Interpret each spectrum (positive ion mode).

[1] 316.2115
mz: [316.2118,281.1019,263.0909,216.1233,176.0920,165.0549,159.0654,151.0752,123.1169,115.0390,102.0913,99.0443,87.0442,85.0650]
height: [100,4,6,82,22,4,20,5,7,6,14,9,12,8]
label: ["C16H30NO5+ (precursor)",null,null,"C10H18NO4+","C7H14NO4+","C9H9O3+","C7H11O4+","C9H11O2+","C9H15+","C5H7O3+","C5H12NO+","C5H7O2+","C4H7O2+","C5H9O+"]
Assignment: Tentatively COC(=O)CCC(=O)OCCN1C(C)(C)CC(O)CC1(C)C (C16H29NO5, [M+H]+). Estimated probability 0.62. It comes off at 90 s.
Ranked candidates for C16H29NO5 [M+H]+: COC(=O)CCC(=O)OCCN1C(C)(C)CC(O)CC1(C)C: 62%; C=C(CC(=O)OC)OOCCN1C(C)(C)CC(O)CC1(C)C: 6%; COC(=O)CCC(=O)OCCN1C(C)(C)CCC(O)C1(C)C: 3%; something else: 29%

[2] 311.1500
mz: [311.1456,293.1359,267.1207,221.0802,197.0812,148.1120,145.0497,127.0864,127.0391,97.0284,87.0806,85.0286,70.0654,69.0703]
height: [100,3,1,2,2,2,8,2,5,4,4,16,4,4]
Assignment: Small ions: 148.1120 C10H14N+, 85.0286 C4H5O2+, 70.0654 C4H8N+, 69.0703 C5H9+. No confident formula. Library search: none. It comes off at 90 s.

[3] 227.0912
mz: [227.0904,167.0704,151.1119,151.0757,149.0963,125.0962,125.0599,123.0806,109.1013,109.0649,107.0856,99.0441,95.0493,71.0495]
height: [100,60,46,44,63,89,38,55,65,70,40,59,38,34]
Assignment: Neutral losses: C2H4O2 to 167.0704, C5H8O4 to 95.0493. Small ions: 109.1013 C8H13+, 107.0856 C8H11+, 71.0495 C4H7O+. No confident formula. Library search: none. It comes off at 91 s.

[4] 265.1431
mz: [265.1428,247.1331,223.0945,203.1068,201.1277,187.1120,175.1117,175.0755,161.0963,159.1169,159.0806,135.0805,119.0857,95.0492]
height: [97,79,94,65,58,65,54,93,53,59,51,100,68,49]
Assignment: Neutral losses: H2O to 247.1331, CH2O2 + H2O to 201.1277, C6H10O4 to 119.0857. Small ions: 159.1169 C12H15+, 119.0857 C9H11+. No confident formula. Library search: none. It comes off at 92 s.

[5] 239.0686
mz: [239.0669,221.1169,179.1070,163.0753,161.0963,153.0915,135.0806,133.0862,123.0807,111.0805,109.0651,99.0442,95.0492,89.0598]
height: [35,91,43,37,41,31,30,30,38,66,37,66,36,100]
label: ["C10H16KO4+ (precursor)",null,null,"C10H11O2+ (loss of H5KO2)",null,"C9H13O2+ (loss of CH3KO2)",null,null,null,"C7H11O+","C7H9O+","C5H7O2+","C6H7O+","C4H9O2+"]
Assignment: Ion C10H16KO4+, likely [M+K]+ of C10H16O4; structure open. Estimated probability 0.77. It comes off at 92 s.

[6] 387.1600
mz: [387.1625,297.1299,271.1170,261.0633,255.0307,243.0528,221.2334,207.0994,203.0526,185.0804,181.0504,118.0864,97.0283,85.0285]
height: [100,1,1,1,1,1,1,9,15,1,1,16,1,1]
label: ["C16H28NaO9+ (precursor)","C13H22NaO6+ (loss of C3H6O3)",null,null,null,null,null,"C10H16NaO3+","C6H12NaO6+","C9H13O4+","C9H9O4+",null,"C5H5O2+","C4H5O2+"]
Assignment: Tentative composition C16H28NaO9+. This scan alone may not settle the call. Estimated probability 0.72. It comes off at 94 s.

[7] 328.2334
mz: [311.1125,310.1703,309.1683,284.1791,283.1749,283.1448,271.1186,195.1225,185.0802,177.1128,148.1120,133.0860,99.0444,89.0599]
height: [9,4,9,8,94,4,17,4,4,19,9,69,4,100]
label: [null,null,null,null,"C12H27O7+ (loss of C2H7N)",null,null,"C8H19O5+",null,"C8H17O4+",null,null,"C5H7O2+","C4H9O2+"]
Assignment: Tentatively CCOCCOCCOCCOCCOCCOCCO (C14H30O7, [M+NH4]+). Likely class: Organooxygen compounds. Estimated probability 0.59. It comes off at 94 s.
Ranked candidates for C14H30O7 [M+NH4]+: CCOCCOCCOCCOCCOCCOCCO: 59%; something else: 41%

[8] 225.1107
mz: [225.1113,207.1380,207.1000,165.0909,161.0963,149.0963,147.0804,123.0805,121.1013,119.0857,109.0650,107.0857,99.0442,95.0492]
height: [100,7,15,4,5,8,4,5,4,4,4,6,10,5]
label: ["C12H17O4+ (precursor)",null,null,"C10H13O2+ (loss of C2H4O2)","C11H13O+ (loss of CH2O2 + H2O)",null,"C10H11O+ (loss of C2H6O3)",null,null,"C9H11+","C7H9O+","C8H11+","C5H7O2+","C6H7O+"]
Assignment: Ion formula C12H17O4+; adduct and structure open. Estimated probability 1.00. It comes off at 94 s.

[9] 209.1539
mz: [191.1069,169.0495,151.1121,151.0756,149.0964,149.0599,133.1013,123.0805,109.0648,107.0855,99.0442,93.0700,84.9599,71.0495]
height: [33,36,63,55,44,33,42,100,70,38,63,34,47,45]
label: [null,null,"C10H15O+ (loss of C3H6O)","C9H11O2+ (loss of C4H10)",null,null,null,null,"C7H9O+","C8H11+","C5H7O2+","C7H9+",null,"C4H7O+"]
Assignment: Ion C13H21O2+, likely [M+H]+ of C13H20O2; structure open. Estimated probability 0.75. It comes off at 94 s.
Ranked candidates for C13H20O2 [M+H]+: CC(=O)C=CC12OC1(C)CCCC2(C)C: 10%; CC(=O)C=CC1C(C)=CC(O)CC1(C)C: 6%; something else: 84%

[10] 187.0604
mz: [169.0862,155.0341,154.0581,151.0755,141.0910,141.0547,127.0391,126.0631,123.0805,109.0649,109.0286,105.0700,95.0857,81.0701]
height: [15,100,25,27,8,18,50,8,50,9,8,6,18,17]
label: [null,"C7H7O4+ (loss of CH4O)",null,null,null,"C7H9O3+ (loss of CH2O2)","C6H7O3+ (loss of C2H4O2)",null,null,"C7H9O+ (loss of CH2O4)","C6H5O2+ (loss of C2H6O3)",null,null,"C6H9+"]
Assignment: Ion C8H11O5+, likely [M+H]+ of C8H10O5; structure open. Estimated probability 0.81. It comes off at 95 s.
Ranked candidates for C8H10O5 [M+H]+: methyl 2-(3-methoxy-5-oxo-2H-furan-2-yl)acetate, COC(=O)CC1OC(=O)C=C1OC: 18%; something else: 82%

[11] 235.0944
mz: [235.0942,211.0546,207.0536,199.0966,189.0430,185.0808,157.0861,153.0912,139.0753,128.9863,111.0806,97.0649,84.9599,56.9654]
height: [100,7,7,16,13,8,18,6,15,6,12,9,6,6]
label: ["C11H16NaO4+ (precursor)",null,null,"C10H15O4+ (loss of CHNa)",null,"C9H13O4+ (loss of C2H3Na)","C8H13O3+ (loss of C3H3NaO)","C9H13O2+ (loss of C2H3NaO2)","C8H11O2+ (loss of C3H5NaO2)",null,"C7H11O+","C6H9O+",null,null]
Assignment: Tentative composition C11H16NaO4+. Estimated probability 0.59. It comes off at 96 s.

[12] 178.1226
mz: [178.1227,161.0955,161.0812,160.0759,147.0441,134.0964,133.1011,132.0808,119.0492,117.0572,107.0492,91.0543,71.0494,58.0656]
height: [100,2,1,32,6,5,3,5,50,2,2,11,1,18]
label: ["C11H16NO+ (precursor)",null,null,null,null,"C9H12N+ (loss of C2H4O)",null,"C9H10N+ (loss of C2H6O)","C8H7O+ (loss of C3H9N)",null,null,"C7H7+ (loss of C4H9NO)",null,"C3H8N+"]
Assignment: Ion C11H16NO+, likely [M]+ of C11H16NO; structure open. Estimated probability 0.77. It comes off at 97 s.
Ranked candidates for C11H16NO [M]+: (2-formylphenyl)methyl-trimethylazanium, C[N+](C)(C)Cc1ccccc1C=O: 19%; (3-formylphenyl)methyl-trimethylazanium, C[N+](C)(C)Cc1cccc(C=O)c1: 5%; trimethyl(phenacyl)azanium, C[N+](C)(C)CC(=O)c1ccccc1: 3%; something else: 73%

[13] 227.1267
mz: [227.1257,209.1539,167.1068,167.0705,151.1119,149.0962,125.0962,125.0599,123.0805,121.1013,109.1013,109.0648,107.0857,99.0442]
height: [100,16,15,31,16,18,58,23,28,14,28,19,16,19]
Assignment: Neutral losses: C2H4O2 to 167.1068. Small ions: 109.1013 C8H13+, 107.0857 C8H11+. No confident formula. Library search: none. It comes off at 97 s.

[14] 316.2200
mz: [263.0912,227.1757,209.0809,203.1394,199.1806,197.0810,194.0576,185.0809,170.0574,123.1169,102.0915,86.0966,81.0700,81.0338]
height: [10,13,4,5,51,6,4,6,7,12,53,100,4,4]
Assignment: Small ions: 86.0966 C5H12N+. No confident formula. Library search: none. It comes off at 97 s.

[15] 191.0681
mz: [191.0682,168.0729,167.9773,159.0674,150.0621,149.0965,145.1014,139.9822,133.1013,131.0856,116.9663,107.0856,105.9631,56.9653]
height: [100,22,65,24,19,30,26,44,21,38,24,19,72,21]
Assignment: Tentative composition C9H12NaO3+. This scan alone may not settle the call. Much of the strong signal is not assigned to this ion. It comes off at 99 s.

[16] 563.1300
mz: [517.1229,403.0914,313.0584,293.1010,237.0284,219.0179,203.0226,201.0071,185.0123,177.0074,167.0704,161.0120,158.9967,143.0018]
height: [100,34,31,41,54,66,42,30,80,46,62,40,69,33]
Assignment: Neutral losses: CH2O2 to 517.1229. Tentative formulas, best first: C19H33O15P2+ 0.09. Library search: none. It comes off at 100 s.

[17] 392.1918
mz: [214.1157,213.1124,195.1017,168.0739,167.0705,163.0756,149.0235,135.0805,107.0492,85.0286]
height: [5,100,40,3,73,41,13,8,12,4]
label: [null,"C11H17O4+","C11H15O3+",null,"C9H11O3+","C10H11O2+","C8H5O3+",null,"C7H7O+","C4H5O2+"]
Assignment: Tentatively Dihydrosyringin, COc1cc(CCCO)cc(OC)c1OC1OC(CO)C(O)C(O)C1O or a related isomer (C17H26O9, [M+NH4]+). Likely class: Organooxygen compounds. Estimated probability 0.62. It comes off at 101 s.
Ranked candidates for C17H26O9 [M+NH4]+: Dihydrosyringin, COc1cc(CCCO)cc(OC)c1OC1OC(CO)C(O)C(O)C1O: 62%; something else: 38%

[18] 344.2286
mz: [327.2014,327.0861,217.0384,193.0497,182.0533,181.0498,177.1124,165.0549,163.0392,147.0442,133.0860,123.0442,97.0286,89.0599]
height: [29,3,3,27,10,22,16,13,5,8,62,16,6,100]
label: ["C14H31O8+ (loss of NH3)",null,null,null,null,null,"C8H17O4+ (*CCOCCOCCOCCO)","C9H9O3+",null,"C9H7O2+",null,"C7H7O2+","C5H5O2+","C4H9O2+ (*CCOCCO)"]
Assignment: Likely heptaethylene glycol, OCCOCCOCCOCCOCCOCCOCCO (C14H30O8, [M+NH4]+). Estimated probability 0.80. It comes off at 104 s.
Ranked candidates for C14H30O8 [M+NH4]+: heptaethylene glycol, OCCOCCOCCOCCOCCOCCOCCO: 80%; something else: 20%

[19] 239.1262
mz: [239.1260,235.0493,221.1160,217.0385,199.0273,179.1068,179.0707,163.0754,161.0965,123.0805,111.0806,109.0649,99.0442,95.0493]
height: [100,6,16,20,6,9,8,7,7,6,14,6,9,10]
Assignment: Neutral losses: H2O to 221.1160. No confident formula. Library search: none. It comes off at 107 s.

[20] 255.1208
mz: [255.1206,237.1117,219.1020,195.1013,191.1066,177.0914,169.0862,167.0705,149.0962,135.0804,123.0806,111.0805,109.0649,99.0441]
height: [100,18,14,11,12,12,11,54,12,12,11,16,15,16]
label: ["C11H20NaO5+ (precursor)",null,null,"C11H15O3+ (loss of H5NaO2)",null,"C11H13O2+ (loss of H7NaO3)","C9H13O3+ (loss of C2H7NaO2)","C9H11O3+ (loss of C2H9NaO2)",null,null,null,"C7H11O+","C7H9O+","C5H7O2+"]
Assignment: Ion C11H20NaO5+, likely [M+Na]+ of C11H20O5; structure open. This scan alone may not settle the call. Estimated probability 0.75. It comes off at 109 s.

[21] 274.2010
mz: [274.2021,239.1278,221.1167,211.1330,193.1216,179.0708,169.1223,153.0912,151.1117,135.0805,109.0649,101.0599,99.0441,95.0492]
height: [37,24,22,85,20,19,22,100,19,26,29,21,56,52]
label: ["C14H28NO4+ (precursor)",null,null,"C12H19O3+ (loss of C2H9NO)","C12H17O2+ (loss of C2H11NO2)",null,"C10H17O2+",null,null,null,"C7H9O+","C5H9O2+","C5H7O2+","C6H7O+"]
Assignment: Ion formula C14H28NO4+; adduct and structure open. This scan alone may not settle the call. Estimated probability 0.94. It comes off at 110 s.

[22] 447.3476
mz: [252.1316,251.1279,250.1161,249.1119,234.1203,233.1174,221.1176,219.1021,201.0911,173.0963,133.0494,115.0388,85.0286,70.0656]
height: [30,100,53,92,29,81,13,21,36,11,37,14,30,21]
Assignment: Small ions: 115.0388 C5H7O3+, 85.0286 C4H5O2+, 70.0656 C4H8N+. No confident formula. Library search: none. It comes off at 112 s.

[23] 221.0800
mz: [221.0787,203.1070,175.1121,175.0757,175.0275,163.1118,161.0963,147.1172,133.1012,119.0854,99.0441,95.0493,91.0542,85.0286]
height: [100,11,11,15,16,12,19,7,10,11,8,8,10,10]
label: ["C10H14NaO4+ (precursor)",null,null,null,null,null,null,null,null,"C9H11+","C5H7O2+","C6H7O+","C7H7+","C4H5O2+"]
Assignment: Tentative composition C10H14NaO4+. This ion alone may not settle the call. Estimated probability 0.83. It comes off at 114 s.

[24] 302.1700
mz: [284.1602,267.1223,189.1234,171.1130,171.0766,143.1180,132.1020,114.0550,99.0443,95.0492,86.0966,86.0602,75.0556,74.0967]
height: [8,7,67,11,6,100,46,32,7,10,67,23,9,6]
label: ["C13H22N3O4+ (loss of H2O)",null,"C8H17N2O3+","C8H15N2O2+","C7H11N2O3+","C7H15N2O+","C6H14NO2+","C5H8NO2+","C5H7O2+","C6H7O+","C5H12N+","C4H8NO+","C2H7N2O+","C4H12N+"]
Assignment: Ion C13H24N3O5+, likely [M+H]+ of C13H23N3O5; structure open. Estimated probability 0.73. It comes off at 114 s.

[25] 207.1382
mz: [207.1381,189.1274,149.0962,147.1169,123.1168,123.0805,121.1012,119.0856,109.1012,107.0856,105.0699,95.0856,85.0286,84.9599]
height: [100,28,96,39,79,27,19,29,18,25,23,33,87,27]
label: ["C13H19O2+ (precursor)","C13H17O+ (loss of H2O)",null,"C11H15+ (loss of C2H4O2)","C9H15+ (loss of C4H4O2)",null,null,"C9H11+ (loss of C4H8O2)","C8H13+ (loss of C5H6O2)","C8H11+","C8H9+","C7H11+","C4H5O2+",null]
Assignment: Ion C13H19O2+, likely [M+H]+ of C13H18O2; structure open. Estimated probability 0.88. It comes off at 114 s.

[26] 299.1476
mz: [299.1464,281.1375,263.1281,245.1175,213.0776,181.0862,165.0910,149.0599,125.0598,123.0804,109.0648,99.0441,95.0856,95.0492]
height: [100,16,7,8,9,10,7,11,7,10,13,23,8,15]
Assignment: Neutral losses: H2O to 281.1375, 2 H2O to 263.1281, 3 H2O to 245.1175. Tentative formulas, best first: C15H23O6+ 0.84. The first would be C15H22O6 as [M+H]+. If C15H23O6+: main product ions: 281.1375 C15H21O5+, 263.1281 C15H19O4+, 245.1175 C15H17O3+, 181.0862 C10H13O3+, 165.0910 C10H13O2+, 149.0599 C9H9O2+, 125.0598 C7H9O2+, 109.0648 C7H9O+, 99.0441 C5H7O2+, 95.0856 C7H11+, 95.0492 C6H7O+. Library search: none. It comes off at 115 s.

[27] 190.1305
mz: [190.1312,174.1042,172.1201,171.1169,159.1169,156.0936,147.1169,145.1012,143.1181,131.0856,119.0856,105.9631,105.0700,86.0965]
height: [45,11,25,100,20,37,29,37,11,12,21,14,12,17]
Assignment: Small ions: 86.0965 C5H12N+. No confident formula. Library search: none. It comes off at 115 s.

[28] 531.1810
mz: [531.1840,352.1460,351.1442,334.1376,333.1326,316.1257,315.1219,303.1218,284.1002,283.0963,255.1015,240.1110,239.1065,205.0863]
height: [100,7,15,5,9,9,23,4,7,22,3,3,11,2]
label: ["C25H32NaO11+ (precursor)",null,"C18H23O7+","C16H23NaO6+•",null,null,null,null,null,"C17H15O4+","C16H15O3+",null,"C16H15O2+","C12H13O3+"]
Assignment: Tentative composition C25H32NaO11+. This ion alone may not settle the call. Estimated probability 0.58. It comes off at 115 s.

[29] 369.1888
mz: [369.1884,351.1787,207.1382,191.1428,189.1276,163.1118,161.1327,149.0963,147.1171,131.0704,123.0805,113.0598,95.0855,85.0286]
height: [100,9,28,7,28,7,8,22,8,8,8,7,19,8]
label: ["C19H29O7+ (precursor)","C19H27O6+ (loss of H2O)","C13H19O2+","C13H19O+","C13H17O+","C11H15O+","C12H17+",null,"C11H15+","C6H11O3+",null,"C6H9O2+","C7H11+","C4H5O2+"]
Assignment: Tentative composition C19H29O7+. This scan alone may not settle the call. Estimated probability 0.88. It comes off at 116 s.

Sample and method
Organism: Homo sapiens
Acquired on: Q Exactive
Run details: extract: ethanol-water (9:1); method: C18 positive ESI, Q Exactive; material: oral cavity; clinical group: healthy
Study: Amerindians UrbanizationGradient
